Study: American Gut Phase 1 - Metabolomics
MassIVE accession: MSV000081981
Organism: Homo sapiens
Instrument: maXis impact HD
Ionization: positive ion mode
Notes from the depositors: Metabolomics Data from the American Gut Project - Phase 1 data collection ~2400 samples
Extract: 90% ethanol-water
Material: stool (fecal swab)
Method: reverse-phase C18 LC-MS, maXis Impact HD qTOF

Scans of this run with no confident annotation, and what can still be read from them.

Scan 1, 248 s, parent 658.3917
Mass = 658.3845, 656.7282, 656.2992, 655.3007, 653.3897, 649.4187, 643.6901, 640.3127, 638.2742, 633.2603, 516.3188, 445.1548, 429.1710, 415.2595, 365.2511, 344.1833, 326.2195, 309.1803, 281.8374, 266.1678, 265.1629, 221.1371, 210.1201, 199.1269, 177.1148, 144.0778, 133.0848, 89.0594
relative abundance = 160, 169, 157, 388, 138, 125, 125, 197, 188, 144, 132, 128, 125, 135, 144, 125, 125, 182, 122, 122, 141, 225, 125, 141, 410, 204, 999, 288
Fragments with one fitting formula: 89.0594 C4H9O2+. Commonly read as 89.0594 (polyethylene glycol unit), though other structures fit. No confident formula. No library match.

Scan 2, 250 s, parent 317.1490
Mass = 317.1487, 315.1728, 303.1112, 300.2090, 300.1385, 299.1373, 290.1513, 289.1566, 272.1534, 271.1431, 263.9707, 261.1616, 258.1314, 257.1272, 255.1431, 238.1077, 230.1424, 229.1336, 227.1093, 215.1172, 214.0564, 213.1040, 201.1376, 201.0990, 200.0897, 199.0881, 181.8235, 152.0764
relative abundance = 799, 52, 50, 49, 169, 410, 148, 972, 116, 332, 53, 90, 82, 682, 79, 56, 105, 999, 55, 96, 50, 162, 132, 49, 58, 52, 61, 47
Losses from the precursor: H2O to 299.1373, CH2O2 to 271.1431, C2H4O2 to 257.1272. C17H21N2O4+; most likely C17H20N2O4 as [M+H]+. No structure assigned. This scan alone may not settle the call.

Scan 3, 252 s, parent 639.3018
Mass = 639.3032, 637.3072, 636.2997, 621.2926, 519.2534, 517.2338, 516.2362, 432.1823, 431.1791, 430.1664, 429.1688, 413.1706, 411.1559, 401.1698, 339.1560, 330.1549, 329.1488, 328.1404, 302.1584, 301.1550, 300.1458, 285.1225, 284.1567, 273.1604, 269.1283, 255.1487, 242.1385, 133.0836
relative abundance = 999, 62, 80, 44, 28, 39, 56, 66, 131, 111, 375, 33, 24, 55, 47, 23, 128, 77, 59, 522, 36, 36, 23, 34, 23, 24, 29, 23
Formula candidates: C33H43N4O9+ (score 0.11, explains 91%). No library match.

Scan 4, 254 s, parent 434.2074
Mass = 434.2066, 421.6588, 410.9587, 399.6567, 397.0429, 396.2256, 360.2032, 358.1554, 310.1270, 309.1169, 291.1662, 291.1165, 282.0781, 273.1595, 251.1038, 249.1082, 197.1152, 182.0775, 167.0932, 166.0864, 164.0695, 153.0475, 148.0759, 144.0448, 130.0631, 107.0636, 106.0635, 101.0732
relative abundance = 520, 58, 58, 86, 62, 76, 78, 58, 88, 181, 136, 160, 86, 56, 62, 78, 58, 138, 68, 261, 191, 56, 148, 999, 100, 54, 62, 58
Ion formula probably C25H28N3O4+.

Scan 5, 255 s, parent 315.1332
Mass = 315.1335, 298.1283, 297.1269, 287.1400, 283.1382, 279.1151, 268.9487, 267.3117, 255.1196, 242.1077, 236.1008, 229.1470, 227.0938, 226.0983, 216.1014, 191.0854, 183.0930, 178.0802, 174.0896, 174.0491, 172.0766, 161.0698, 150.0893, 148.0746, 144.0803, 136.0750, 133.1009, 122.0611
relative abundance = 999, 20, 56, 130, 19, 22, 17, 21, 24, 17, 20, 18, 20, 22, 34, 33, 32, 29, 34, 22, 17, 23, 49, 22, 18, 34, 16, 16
Peaks explained: 287.1400 C16H19N2O3+, 216.1014 C13H14NO2+, 191.0854 C15H11+, 136.0750 C8H10NO+. Ion formula probably C17H19N2O4+.

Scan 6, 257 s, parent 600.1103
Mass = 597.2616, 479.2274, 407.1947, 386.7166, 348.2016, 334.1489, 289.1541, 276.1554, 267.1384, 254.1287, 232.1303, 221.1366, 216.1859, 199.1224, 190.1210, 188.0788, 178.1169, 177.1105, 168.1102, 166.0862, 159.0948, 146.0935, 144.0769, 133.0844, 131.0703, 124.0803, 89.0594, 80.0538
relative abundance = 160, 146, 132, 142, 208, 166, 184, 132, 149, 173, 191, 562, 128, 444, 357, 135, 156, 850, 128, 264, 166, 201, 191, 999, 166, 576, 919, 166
Fragments with one fitting formula: 131.0703 C6H11O3+, 89.0594 C4H9O2+. Commonly read as 89.0594 (polyethylene glycol unit), though other structures fit. No confident formula. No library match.

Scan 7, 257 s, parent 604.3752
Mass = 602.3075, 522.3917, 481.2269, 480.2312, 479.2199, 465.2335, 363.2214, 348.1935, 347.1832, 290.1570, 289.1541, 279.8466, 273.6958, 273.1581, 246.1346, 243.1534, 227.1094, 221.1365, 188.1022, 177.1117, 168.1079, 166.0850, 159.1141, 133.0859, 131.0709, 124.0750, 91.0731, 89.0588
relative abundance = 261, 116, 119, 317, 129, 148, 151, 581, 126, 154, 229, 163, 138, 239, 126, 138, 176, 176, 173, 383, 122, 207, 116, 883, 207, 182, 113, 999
Fragments with one fitting formula: 133.0859 C6H13O3+, 131.0709 C6H11O3+, 89.0588 C4H9O2+. Commonly read as 133.0859 (polyethylene glycol unit), 89.0588 (polyethylene glycol unit), though other structures fit. No confident formula. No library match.

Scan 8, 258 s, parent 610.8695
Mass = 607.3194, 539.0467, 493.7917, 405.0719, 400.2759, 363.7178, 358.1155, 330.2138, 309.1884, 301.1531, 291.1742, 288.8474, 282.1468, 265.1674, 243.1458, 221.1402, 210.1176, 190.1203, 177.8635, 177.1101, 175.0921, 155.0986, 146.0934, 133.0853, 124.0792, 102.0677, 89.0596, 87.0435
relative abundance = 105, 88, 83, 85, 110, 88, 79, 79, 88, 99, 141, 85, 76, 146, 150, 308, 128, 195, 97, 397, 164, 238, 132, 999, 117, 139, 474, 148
Fragments with one fitting formula: 89.0596 C4H9O2+, 87.0435 C4H7O2+. Commonly read as 89.0596 (polyethylene glycol unit), though other structures fit. No confident formula. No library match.

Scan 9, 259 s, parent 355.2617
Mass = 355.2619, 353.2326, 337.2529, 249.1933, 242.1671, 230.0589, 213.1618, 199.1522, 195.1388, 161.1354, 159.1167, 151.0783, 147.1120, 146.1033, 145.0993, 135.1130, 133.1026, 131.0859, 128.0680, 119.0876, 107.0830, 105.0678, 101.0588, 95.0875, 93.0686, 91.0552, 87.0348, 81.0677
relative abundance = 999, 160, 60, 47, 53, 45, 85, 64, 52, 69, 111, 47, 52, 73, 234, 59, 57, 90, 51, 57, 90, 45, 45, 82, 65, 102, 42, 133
Fragment formulas: 337.2529 C24H33O+, 195.1388 C12H19O2+, 159.1167 C12H15+, 131.0859 C10H11+. Ion formula probably C24H35O2+.

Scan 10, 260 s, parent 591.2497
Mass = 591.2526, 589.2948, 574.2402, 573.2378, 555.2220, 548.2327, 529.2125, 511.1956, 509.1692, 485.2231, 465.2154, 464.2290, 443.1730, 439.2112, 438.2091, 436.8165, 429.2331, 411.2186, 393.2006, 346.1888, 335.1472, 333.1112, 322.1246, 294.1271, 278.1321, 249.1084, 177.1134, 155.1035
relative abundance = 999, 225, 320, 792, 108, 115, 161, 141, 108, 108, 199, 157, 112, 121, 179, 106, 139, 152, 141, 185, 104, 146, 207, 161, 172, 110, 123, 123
Losses from the precursor: H2O to 573.2378. Ion formula probably C33H36FN2O7+. This scan alone may not settle the call.

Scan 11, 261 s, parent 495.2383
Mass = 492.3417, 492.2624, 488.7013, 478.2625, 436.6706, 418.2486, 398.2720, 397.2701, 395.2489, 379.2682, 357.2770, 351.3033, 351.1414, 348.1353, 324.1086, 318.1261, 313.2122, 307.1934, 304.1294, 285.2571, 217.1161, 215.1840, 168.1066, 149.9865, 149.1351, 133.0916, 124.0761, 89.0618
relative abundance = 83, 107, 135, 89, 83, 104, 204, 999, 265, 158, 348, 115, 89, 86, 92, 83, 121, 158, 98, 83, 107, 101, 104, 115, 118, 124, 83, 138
Main product ions: 397.2701 C24H38NaO3+, 357.2770 C22H38NaO2+. Ion formula probably C24H40NaO7S+.

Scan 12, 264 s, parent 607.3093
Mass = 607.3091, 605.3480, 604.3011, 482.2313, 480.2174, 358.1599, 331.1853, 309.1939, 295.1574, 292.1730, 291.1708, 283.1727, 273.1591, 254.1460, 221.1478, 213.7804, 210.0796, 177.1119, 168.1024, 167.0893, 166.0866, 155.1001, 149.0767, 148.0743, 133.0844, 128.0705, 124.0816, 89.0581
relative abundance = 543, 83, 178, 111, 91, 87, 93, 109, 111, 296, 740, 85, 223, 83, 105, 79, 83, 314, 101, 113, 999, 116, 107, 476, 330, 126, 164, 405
Ion formula probably C33H43N4O7+. This scan alone may not settle the call.

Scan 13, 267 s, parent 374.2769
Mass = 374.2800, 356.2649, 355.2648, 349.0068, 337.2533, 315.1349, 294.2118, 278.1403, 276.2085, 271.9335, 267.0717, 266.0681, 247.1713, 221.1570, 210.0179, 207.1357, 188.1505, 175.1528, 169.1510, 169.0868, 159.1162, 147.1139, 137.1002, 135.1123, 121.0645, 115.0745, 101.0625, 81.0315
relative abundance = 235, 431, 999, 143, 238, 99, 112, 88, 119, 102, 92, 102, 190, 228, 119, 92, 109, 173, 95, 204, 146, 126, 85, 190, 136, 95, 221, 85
Losses from the precursor: H2O to 356.2649. Fragments with one fitting formula: 159.1162 C12H15+, 135.1123 C5H15N2O2+. No confident formula. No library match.

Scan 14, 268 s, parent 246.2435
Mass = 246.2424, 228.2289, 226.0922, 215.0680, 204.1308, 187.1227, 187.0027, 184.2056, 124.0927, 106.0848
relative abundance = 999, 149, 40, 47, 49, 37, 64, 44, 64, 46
C14H32NO2+; most likely C14H31NO2 as [M+H]+. No structure assigned.

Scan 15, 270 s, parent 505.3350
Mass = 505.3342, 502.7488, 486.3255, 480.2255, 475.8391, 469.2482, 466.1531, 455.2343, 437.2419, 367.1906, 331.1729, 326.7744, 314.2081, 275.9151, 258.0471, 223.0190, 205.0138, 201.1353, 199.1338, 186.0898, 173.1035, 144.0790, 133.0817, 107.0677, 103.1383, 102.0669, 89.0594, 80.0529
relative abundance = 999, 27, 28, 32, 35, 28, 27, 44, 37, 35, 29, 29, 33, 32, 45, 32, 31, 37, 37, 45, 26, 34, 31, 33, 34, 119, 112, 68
Ion formula probably C24H50NaO9+. This ion alone may not settle the call.

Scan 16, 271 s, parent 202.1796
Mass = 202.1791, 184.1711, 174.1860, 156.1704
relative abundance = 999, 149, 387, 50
Composition C11H24NO2+; not identified further. This scan alone may not settle the call.

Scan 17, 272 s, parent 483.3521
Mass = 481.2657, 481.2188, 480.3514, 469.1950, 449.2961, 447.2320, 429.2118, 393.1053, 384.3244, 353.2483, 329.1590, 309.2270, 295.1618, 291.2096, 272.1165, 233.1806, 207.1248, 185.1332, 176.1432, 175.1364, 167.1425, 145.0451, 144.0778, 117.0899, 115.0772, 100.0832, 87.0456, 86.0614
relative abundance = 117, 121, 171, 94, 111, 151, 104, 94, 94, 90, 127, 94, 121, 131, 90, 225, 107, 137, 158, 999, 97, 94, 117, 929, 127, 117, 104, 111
Main product ions: 309.2270 C15H33O6+, 185.1332 C14H17+, 167.1425 C11H19O+, 117.0899 C6H13O2+. Composition C24H51O9+; not identified further. Some main peaks are unassigned, so the spectrum may be mixed.

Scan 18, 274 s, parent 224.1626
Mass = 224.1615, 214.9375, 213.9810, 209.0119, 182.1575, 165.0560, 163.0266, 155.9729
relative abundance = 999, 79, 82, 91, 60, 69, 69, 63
Ion formula probably C11H23NNaO2+. This ion alone may not settle the call.

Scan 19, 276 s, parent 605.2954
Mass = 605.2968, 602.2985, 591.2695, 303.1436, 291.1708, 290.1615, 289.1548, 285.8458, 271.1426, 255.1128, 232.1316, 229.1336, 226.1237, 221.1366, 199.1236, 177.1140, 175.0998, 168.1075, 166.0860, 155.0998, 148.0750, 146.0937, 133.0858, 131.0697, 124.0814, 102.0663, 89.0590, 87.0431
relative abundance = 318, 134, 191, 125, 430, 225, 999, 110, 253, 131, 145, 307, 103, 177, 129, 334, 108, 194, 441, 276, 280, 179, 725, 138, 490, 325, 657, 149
C33H41N4O7+; most likely C33H40N4O7 as [M+H]+. No structure assigned. This scan alone may not settle the call.
